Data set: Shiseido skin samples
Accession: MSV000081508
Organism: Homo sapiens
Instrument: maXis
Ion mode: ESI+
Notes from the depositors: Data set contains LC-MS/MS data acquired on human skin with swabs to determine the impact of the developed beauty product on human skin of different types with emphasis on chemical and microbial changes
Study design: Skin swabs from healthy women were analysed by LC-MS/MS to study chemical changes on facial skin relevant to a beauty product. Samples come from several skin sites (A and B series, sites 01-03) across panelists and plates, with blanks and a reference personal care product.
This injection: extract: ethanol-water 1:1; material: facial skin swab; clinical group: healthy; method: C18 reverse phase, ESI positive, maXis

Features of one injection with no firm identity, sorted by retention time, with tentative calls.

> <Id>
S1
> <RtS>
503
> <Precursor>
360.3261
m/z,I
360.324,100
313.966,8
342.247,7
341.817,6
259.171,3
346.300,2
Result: Best ion formula, uncertain: C22H43NNaO+. This ion alone may not settle the call.

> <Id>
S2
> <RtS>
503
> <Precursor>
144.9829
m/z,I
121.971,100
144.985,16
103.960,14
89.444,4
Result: Composition C5H2N2NaS+; not identified further. A better scan would help confirm this. Some main peaks are unassigned, so the spectrum may be mixed.

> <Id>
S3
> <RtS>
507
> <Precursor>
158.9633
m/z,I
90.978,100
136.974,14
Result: Probably not a sample metabolite as such: salt cluster ion, C2H2O4Na3+. A better scan would help confirm this.

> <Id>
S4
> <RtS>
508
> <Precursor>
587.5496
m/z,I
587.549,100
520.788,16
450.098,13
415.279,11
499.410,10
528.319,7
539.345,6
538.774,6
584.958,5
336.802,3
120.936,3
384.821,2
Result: Composition C36H72N2NaO2+; not identified further. This ion alone may not settle the call.

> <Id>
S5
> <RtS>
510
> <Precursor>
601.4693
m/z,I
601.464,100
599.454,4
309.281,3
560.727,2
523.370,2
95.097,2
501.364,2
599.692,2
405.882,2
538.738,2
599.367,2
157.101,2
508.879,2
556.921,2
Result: Best ion formula, uncertain: C32H66NaO8+. This ion alone may not settle the call.

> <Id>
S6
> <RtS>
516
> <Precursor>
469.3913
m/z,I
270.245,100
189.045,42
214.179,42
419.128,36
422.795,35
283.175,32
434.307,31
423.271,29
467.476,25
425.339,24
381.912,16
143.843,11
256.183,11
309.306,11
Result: Best ion formula, uncertain: C26H54NaO5+. This ion alone may not settle the call. Some main peaks are unassigned, so the spectrum may be mixed.

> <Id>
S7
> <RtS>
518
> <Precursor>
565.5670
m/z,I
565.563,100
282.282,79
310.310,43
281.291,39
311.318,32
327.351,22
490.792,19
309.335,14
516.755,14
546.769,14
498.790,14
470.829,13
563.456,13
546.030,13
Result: Composition C36H73N2O2+; not identified further. A better scan would help confirm this.

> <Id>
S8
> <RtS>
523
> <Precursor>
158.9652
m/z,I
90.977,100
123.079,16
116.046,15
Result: Probably not a sample metabolite as such: salt cluster ion, C2H2O4Na3+. A better scan would help confirm this.

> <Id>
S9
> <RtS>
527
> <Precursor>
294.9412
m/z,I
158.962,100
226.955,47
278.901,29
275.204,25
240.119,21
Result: Reads as inorganic or metal-containing ion. A better scan would help confirm this.

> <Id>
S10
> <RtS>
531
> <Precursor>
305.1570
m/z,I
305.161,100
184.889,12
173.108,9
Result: Composition C12H26NaO7+; not identified further. This ion alone may not settle the call.

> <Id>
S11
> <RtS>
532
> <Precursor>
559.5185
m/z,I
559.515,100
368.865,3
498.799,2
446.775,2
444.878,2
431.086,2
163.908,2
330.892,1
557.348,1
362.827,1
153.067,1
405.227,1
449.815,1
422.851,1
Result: Best ion formula, uncertain: C34H68N2NaO2+. This ion alone may not settle the call.

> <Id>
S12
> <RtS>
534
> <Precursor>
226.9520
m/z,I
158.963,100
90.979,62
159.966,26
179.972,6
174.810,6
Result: Probably not a sample metabolite as such: salt cluster ion, C3HO4F3Na3+. A better scan would help confirm this.

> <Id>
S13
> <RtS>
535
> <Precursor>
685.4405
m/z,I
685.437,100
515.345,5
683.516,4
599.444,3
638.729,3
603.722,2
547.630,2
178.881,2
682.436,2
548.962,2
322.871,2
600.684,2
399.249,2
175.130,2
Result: Best ion formula, uncertain: C42H63NaO4P+. This ion alone may not settle the call.

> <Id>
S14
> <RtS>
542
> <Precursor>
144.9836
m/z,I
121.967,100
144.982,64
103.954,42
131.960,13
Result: Best ion formula, uncertain: C5H2N2NaS+. A better scan would help confirm this. Some main peaks are unassigned, so the spectrum may be mixed.

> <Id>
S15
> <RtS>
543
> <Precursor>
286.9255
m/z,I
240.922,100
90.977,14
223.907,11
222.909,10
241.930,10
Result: Reads as inorganic or metal-containing ion. A better scan would help confirm this.

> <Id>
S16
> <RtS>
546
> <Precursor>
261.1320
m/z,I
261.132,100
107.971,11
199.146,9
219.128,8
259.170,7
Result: Composition C10H22NaO6+; not identified further. This ion alone may not settle the call.

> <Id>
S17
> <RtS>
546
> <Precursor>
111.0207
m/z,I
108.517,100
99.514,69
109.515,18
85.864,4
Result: Best ion formula, uncertain: C2H8O3P+. A better scan would help confirm this. Some main peaks are unassigned, so the spectrum may be mixed.

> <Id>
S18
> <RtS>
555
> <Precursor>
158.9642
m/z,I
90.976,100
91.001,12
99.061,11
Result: Probably not a sample metabolite as such: salt cluster ion, C2H2O4Na3+. A better scan would help confirm this.

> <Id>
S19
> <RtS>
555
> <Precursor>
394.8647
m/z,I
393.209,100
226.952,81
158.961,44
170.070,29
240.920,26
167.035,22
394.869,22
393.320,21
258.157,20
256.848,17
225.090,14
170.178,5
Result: Probably not a sample metabolite as such: salt cluster ion, C3H7O8Cl2Na5K+. A better scan would help confirm this.

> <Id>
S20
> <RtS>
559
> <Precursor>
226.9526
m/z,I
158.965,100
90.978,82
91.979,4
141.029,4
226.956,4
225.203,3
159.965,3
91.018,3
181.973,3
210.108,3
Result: Probably not a sample metabolite as such: salt cluster ion, C3H3O6Na4+.

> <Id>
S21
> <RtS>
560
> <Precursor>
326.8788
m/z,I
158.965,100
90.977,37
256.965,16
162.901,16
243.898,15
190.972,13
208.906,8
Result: Reads as inorganic or metal-containing ion.

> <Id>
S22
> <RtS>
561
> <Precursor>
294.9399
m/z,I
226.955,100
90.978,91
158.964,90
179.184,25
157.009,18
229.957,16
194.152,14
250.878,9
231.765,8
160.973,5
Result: Probably not a sample metabolite as such: salt cluster ion, C4O4F6Na3+.

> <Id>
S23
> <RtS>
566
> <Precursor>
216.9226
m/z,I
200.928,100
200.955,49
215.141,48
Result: Best ion formula, uncertain: C5H4Cl3O3+.

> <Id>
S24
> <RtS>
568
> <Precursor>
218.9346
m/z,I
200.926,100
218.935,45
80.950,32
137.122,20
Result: Reads as inorganic or metal-containing ion. A better scan would help confirm this.

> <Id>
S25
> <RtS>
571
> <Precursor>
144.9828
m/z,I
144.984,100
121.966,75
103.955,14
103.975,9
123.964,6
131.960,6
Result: Best ion formula, uncertain: C5H2N2NaS+. A better scan would help confirm this.

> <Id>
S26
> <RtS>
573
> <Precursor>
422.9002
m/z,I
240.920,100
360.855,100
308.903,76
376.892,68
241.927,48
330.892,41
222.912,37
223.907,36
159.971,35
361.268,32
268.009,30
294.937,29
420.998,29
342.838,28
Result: Reads as inorganic or metal-containing ion. A better scan would help confirm this.

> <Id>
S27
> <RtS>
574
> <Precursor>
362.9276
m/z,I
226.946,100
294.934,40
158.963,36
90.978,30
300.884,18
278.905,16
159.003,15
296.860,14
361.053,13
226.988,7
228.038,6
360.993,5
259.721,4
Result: Reads as inorganic or metal-containing ion. A better scan would help confirm this.

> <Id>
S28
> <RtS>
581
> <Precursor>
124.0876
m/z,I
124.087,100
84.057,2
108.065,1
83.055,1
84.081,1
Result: Best ion formula, uncertain: C6H10N3+.
Structure candidates for C6H9N3 [M+H]+, most likely first: benzene-1,3,5-triamine, Nc1cc(N)cc(N)c1 35%; something else 65%
Annotated peaks: 84.057: C3H6N3+ loss of C3H4; 84.081: C5H10N+ loss of CN2; 124.087: C6H10N3+ (precursor)

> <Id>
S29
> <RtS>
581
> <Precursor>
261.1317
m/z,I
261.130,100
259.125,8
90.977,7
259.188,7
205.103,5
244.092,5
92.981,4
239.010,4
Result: Composition C10H22NaO6+; not identified further. This ion alone may not settle the call.
